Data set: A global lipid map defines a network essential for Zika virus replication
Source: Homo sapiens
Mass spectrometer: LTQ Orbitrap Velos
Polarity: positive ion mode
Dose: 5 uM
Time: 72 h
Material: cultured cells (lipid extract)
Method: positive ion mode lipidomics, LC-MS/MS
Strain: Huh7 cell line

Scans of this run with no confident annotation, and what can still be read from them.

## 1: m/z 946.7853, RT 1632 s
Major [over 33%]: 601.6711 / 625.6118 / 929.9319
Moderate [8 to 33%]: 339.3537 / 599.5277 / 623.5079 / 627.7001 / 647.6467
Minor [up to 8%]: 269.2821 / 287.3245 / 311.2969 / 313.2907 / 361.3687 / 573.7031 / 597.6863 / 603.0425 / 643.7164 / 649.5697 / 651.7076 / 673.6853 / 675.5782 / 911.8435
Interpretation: Best ion formula, uncertain: C61H104NO6+.

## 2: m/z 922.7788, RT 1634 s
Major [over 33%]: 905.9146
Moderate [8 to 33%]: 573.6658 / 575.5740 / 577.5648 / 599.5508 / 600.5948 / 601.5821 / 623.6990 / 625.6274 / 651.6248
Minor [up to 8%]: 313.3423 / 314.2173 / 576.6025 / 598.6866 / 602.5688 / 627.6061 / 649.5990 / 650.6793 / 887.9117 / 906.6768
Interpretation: Best ion formula, uncertain: C59H102NO6+. The selected precursor is its M+2 isotope peak.

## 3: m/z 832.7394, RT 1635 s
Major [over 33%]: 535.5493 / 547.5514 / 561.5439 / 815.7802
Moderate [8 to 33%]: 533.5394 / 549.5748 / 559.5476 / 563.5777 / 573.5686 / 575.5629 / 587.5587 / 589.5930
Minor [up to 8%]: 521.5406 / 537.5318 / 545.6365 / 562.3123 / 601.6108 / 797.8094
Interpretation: Best ion formula, uncertain: C52H98NO6+.

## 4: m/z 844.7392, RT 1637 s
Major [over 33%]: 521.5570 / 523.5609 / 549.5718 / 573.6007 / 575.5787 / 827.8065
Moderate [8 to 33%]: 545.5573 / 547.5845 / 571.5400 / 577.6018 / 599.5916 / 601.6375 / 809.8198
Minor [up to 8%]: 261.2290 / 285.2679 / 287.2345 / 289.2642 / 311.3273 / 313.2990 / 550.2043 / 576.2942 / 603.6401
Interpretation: Best ion formula, uncertain: C53H98NO6+.

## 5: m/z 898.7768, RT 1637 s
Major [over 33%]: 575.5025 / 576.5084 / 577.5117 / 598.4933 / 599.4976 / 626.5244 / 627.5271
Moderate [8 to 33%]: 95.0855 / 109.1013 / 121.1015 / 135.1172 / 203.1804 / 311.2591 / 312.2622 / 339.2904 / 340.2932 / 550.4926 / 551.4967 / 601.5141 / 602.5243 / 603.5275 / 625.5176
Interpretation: Composition C57H102NO6+; not identified further. The selected precursor is its M+2 isotope peak.

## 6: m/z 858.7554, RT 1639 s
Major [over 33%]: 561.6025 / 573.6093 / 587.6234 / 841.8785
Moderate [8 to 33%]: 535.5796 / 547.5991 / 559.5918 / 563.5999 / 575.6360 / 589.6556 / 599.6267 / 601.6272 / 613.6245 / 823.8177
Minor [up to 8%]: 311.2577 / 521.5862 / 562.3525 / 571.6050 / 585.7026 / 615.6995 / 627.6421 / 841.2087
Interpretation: Best ion formula, uncertain: C54H100NO6+. A better scan would help confirm this.

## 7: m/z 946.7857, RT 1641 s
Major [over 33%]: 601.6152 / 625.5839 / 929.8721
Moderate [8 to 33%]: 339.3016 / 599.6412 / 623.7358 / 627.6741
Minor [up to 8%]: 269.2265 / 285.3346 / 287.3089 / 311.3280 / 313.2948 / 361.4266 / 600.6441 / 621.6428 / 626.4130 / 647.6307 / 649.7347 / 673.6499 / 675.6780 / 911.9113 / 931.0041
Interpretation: Best ion formula, uncertain: C61H104NO6+.

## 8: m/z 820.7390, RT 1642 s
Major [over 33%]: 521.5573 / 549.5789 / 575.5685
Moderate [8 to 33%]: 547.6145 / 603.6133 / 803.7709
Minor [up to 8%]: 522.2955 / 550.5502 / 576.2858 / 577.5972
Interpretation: Composition C51H98NO6+; not identified further. A better scan would help confirm this.

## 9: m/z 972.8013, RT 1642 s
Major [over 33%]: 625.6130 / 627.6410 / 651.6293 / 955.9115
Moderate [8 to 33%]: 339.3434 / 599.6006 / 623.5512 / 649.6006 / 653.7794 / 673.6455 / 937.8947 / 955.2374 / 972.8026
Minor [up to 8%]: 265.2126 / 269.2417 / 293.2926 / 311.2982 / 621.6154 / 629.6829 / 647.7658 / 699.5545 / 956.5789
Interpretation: Best ion formula, uncertain: C63H106NO6+.

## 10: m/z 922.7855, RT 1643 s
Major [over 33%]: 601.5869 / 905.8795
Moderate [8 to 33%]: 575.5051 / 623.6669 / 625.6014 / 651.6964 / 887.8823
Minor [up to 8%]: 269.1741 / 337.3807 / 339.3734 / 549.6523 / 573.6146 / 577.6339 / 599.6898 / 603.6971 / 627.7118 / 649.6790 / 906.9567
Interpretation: Best ion formula, uncertain: C59H104NO6+.

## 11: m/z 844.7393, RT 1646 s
Major [over 33%]: 523.5237 [C38H67+] / 577.6211 / 827.7767
Moderate [8 to 33%]: 521.5568 / 545.5563 / 547.5321 / 549.5602 [C37H73O2+] / 571.5687 / 573.5126 [C37H67NO3+•] / 575.6010 / 599.5799
Minor [up to 8%]: 269.2678 / 287.2196 / 313.3748 / 524.1384 / 601.6353 / 809.7662
Interpretation: Best ion formula, uncertain: C53H98NO6+. Class: Glycerolipids. Confidence 0.84.

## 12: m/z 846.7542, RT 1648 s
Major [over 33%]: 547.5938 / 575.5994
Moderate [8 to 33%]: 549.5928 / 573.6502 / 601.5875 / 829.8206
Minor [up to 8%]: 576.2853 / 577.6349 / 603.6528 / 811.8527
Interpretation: Composition C53H100NO6+; not identified further. A better scan would help confirm this.

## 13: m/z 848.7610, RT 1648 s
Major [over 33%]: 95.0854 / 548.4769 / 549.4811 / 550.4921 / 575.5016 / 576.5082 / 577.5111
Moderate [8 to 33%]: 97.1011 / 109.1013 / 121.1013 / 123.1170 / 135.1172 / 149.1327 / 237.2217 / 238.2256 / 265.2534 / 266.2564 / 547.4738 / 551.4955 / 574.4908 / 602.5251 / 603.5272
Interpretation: Composition C53H100NO6+; not identified further. The selected precursor is its M+2 isotope peak.

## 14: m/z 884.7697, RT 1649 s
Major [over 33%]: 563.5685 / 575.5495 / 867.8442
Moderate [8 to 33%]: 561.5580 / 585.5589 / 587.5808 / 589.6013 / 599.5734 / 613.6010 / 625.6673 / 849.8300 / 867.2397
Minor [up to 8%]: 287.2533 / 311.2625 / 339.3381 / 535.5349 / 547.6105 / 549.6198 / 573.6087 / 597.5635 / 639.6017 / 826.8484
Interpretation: Best ion formula, uncertain: C56H102NO6+.

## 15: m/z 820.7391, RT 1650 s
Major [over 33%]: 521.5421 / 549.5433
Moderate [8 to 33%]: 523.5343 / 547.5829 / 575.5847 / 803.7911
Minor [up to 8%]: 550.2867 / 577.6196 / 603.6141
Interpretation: Composition C51H98NO6+; not identified further. A better scan would help confirm this.

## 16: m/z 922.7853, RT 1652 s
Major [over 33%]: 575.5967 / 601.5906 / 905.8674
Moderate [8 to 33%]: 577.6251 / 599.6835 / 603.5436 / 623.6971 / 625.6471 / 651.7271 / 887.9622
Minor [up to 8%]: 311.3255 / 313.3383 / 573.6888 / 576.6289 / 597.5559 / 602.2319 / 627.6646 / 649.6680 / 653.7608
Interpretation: Best ion formula, uncertain: C59H104NO6+.

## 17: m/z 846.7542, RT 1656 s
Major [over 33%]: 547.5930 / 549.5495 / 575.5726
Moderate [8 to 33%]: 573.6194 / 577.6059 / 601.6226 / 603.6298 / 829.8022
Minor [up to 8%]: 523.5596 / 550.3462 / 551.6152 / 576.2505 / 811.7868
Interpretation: Composition C53H100NO6+; not identified further. A better scan would help confirm this.

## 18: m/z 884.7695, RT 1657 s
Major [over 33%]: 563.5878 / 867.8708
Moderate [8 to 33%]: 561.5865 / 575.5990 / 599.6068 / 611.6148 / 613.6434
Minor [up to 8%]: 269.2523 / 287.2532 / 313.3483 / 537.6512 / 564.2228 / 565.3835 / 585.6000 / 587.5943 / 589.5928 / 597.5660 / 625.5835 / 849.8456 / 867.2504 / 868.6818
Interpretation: Best ion formula, uncertain: C56H102NO6+.

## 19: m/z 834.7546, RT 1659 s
Major [over 33%]: 535.6010 / 549.6229 / 563.6144 [C39H79O+] / 575.6360
Moderate [8 to 33%]: 537.6102 / 547.5710 / 561.6147 / 589.6266 / 817.8393
Minor [up to 8%]: 521.5861 / 536.5359 / 564.5963 / 577.6221 / 591.6807 / 603.6622
Interpretation: Best ion formula, uncertain: C52H100NO6+. Confidence 0.76.

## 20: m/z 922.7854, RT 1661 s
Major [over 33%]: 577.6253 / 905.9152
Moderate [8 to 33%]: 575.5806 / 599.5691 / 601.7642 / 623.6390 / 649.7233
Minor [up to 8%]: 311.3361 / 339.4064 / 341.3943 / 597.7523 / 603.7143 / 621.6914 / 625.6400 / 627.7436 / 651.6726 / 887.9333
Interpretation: Best ion formula, uncertain: C59H104NO6+.

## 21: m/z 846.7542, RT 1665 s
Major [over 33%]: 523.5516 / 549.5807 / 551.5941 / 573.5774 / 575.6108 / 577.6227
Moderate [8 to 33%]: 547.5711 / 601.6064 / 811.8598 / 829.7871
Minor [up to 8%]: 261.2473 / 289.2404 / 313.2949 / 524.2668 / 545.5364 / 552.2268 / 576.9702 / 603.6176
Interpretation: Best ion formula, uncertain: C53H100NO6+. A better scan would help confirm this.

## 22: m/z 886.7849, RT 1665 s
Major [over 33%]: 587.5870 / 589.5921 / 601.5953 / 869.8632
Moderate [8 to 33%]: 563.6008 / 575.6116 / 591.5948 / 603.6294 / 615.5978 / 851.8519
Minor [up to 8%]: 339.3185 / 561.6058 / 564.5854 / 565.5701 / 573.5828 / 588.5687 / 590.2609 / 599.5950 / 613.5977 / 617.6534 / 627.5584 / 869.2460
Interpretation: Best ion formula, uncertain: C56H104NO6+. A better scan would help confirm this.
